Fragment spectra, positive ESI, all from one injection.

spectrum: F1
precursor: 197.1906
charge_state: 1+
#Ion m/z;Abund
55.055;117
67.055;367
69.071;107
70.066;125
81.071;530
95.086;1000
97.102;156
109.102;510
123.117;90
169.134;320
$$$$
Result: Low-mass fragments fit 123.117 C9H15+, 109.102 C8H13+, 97.102 C7H13+, 95.086 C7H11+, 81.071 C6H9+. Elutes at 935 s.

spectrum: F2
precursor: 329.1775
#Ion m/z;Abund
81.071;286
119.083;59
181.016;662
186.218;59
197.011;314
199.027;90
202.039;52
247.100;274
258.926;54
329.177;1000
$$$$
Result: Low-mass fragments fit 81.071 C6H9+. Elutes at 944 s.

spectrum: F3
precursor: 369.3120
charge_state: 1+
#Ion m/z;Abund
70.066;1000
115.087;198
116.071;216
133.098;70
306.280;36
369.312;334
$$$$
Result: Likely formula C21H40N2O3 ([M+H]+, ion C21H41N2O3+). Likely class: Carboxylic acids and derivatives. (p = 0.79). Elutes at 949 s.
Assigned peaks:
- 70.066: C4H8N+
- 115.087: C5H11N2O+
- 116.071: C5H10NO2+
- 133.098: C5H13N2O2+
- 369.312: precursor

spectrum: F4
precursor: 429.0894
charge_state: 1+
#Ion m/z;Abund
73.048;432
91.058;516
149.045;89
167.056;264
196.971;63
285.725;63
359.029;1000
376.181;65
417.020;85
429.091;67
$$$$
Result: Likely siloxane background ion. (p = 0.95). Elutes at 1022 s.

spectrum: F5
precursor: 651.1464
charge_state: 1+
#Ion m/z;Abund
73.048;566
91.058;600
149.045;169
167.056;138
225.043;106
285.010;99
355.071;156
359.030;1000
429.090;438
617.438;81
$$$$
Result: Likely siloxane background ion. (p = 0.95). Elutes at 1022 s.

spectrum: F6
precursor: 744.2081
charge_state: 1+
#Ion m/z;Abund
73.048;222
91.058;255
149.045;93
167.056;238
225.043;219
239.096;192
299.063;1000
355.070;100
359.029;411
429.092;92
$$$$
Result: Likely siloxane background ion. (p = 0.95). Elutes at 1088 s.

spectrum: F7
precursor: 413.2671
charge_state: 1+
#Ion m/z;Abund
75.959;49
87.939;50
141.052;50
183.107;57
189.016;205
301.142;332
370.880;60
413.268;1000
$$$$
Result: [M+Na]+ of C24H38O4; a weak lead is Dioctyl Phthalate, CCCCCCCCOC(=O)c1ccccc1C(=O)OCCCCCCCC or something close to it. Likely class: Benzene and substituted derivatives. (p = 0.61). Elutes at 1132 s.
Structure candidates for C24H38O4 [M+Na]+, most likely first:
- Dioctyl Phthalate, CCCCCCCCOC(=O)c1ccccc1C(=O)OCCCCCCCC, p=0.61
- Diisooctyl phthalate, CC(C)CCCCCOC(=O)c1ccccc1C(=O)OCCCCCC(C)C, p=0.13
- none of these, p=0.26
Assigned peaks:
- 141.052: C5H10NaO3+
- 189.016: C8H6NaO4+
- 301.142: C16H22NaO4+ (C8H16 lost)
- 413.268: precursor

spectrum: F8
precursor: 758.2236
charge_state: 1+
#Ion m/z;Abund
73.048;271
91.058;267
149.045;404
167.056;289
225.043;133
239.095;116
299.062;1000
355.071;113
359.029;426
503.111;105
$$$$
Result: Likely siloxane background ion. (p = 0.95). Elutes at 1132 s.

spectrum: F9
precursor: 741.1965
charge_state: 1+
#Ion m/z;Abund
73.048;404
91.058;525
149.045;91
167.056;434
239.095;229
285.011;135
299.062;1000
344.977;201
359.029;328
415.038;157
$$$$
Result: Likely siloxane background ion. (p = 0.95). Elutes at 1139 s.

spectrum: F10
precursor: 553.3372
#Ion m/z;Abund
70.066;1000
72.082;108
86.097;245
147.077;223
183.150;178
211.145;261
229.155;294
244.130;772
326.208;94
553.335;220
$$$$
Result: [M+H]+ of C26H44N6O7; a weak lead is CC(C)CC(N)C(=O)N1CCCC1C(=O)NC(C(=O)N1CCCC1C(=O)NC(CCC(N)=O)C(=O)O)C(C)C or something close to it. (p = 0.52). Elutes at 1261 s.
Structure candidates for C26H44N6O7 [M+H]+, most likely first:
- CC(C)CC(N)C(=O)N1CCCC1C(=O)NC(C(=O)N1CCCC1C(=O)NC(CCC(N)=O)C(=O)O)C(C)C, p=0.32
- none of these, p=0.68
Assigned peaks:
- 70.066: C4H8N+
- 72.082: C4H10N+
- 86.097: C5H12N+
- 147.077: C5H11N2O3+
- 183.150: C10H19N2O+
- 211.145: C11H19N2O2+
- 229.155: C11H21N2O3+
- 244.130: C10H18N3O4+
- 553.335: precursor

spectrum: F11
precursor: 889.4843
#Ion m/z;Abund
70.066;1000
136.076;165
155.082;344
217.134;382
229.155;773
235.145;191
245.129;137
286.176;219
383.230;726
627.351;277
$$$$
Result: [M+H]+ of C46H64N8O10; a weak lead is CCC(C)C(NC(=O)C1CCCN1C(=O)CNC(=O)C1CCCN1C(=O)C(Cc1ccccc1)NC(=O)C1CCCN1C(=O)C(Cc1ccc(O)cc1)NC(=O)C(N)C(C)C)C(=O)O or something close to it. Likely class: Carboxylic acids and derivatives. (p = 0.52). Elutes at 1261 s.
Structure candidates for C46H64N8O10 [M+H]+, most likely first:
- CCC(C)C(NC(=O)C1CCCN1C(=O)CNC(=O)C1CCCN1C(=O)C(Cc1ccccc1)NC(=O)C1CCCN1C(=O)C(Cc1ccc(O)cc1)NC(=O)C(N)C(C)C)C(=O)O, p=0.23
- CCC(C)C(NC(=O)C1CCCN1C(=O)CNC(=O)C1CCCN1C(=O)C(Cc1ccccc1)NC(=O)C1CCCN1C(=O)C(NC(=O)C(N)Cc1ccc(O)cc1)C(C)C)C(=O)O (in silico), p=0.03
- none of these, p=0.74
Assigned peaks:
- 70.066: C4H8N+
- 136.076: C8H10NO+
- 155.082: C7H11N2O2+
- 217.134: C13H17N2O+
- 229.155: C11H21N2O3+
- 235.145: C13H19N2O2+
- 245.129: C14H17N2O2+
- 286.176: C13H24N3O4+
- 627.351: C32H47N6O7+

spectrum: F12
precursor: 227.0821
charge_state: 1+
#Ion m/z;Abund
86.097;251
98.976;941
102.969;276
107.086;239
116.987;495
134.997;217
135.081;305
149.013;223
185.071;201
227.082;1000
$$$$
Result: Ion formula C13H11N2O2+; adduct and structure open. This scan alone may not settle the call. Some main peaks are unassigned, so the spectrum may be mixed. Elutes at 1264 s.

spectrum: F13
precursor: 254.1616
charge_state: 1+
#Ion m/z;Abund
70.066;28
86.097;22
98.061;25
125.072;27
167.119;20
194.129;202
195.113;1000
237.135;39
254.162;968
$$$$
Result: [M+H]+ of C11H19N5O2; a weak lead is Verpacamide A, NC(N)=NCCCC1NC(=O)C2CCCN2C1=O or something close to it. Likely class: Carboxylic acids and derivatives. (p = 0.60). Elutes at 1346 s.
Structure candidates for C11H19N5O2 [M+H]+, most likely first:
- Verpacamide A, NC(N)=NCCCC1NC(=O)C2CCCN2C1=O, p=0.60
- none of these, p=0.40
Assigned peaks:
- 194.129: C10H16N3O+ (CH4N2O lost)
- 195.113: C10H15N2O2+ (CH5N3 lost)
- 254.162: precursor

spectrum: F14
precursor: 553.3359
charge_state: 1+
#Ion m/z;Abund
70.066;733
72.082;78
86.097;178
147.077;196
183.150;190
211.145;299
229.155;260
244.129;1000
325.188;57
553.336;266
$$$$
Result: [M+H]+ of C26H44N6O7; a weak lead is CC(C)CC(N)C(=O)N1CCCC1C(=O)NC(C(=O)N1CCCC1C(=O)NC(CCC(N)=O)C(=O)O)C(C)C or something close to it. (p = 0.52). Elutes at 1350 s.
Structure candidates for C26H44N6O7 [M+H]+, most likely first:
- CC(C)CC(N)C(=O)N1CCCC1C(=O)NC(C(=O)N1CCCC1C(=O)NC(CCC(N)=O)C(=O)O)C(C)C, p=0.32
- none of these, p=0.68
Assigned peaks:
- 70.066: C4H8N+
- 72.082: C4H10N+
- 86.097: C5H12N+
- 147.077: C5H11N2O3+
- 183.150: C10H19N2O+
- 211.145: C11H19N2O2+
- 229.155: C11H21N2O3+
- 244.129: C10H18N3O4+
- 325.188: C15H25N4O4+
- 553.336: precursor

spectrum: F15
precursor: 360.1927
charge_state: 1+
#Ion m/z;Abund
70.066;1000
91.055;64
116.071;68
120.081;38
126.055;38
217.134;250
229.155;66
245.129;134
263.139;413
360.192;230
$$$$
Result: [M+H]+ of C19H25N3O4; a weak lead is Pro-Pro-Phe, O=C(O)C(Cc1ccccc1)NC(=O)C1CCCN1C(=O)C1CCCN1 or something close to it. Likely class: Polypeptides. (p = 0.52). Elutes at 1351 s.
Structure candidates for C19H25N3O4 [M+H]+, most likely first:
- Pro-Pro-Phe, O=C(O)C(Cc1ccccc1)NC(=O)C1CCCN1C(=O)C1CCCN1, p=0.34
- Pro-Phe-Pro, O=C(NC(Cc1ccccc1)C(=O)N1CCCC1C(=O)O)C1CCCN1, p=0.04
- none of these, p=0.62
Assigned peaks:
- 70.066: C4H8N+
- 91.055: C7H7+
- 116.071: C5H10NO2+
- 217.134: C13H17N2O+ (C6H9NO3 lost)
- 229.155: C11H21N2O3+ (C8H5NO lost)
- 245.129: C14H17N2O2+ (C5H9NO2 lost)
- 263.139: C14H19N2O3+ (C5H7NO lost)
- 360.192: precursor

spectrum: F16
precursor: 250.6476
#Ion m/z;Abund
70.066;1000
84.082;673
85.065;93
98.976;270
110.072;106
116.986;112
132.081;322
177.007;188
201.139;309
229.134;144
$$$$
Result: Unknown. Elutes at 1354 s.

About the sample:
Organism: Pseudomonas frederiksbergensis
Mass spectrometer: Q Exactive
Preparation in this study: Strains cultured, extracted and analyzed by LC-MS/MS on a Q Exactive.
Strain: OS210
Data set: Tiny Earth JGI strains Batch 1
MassIVE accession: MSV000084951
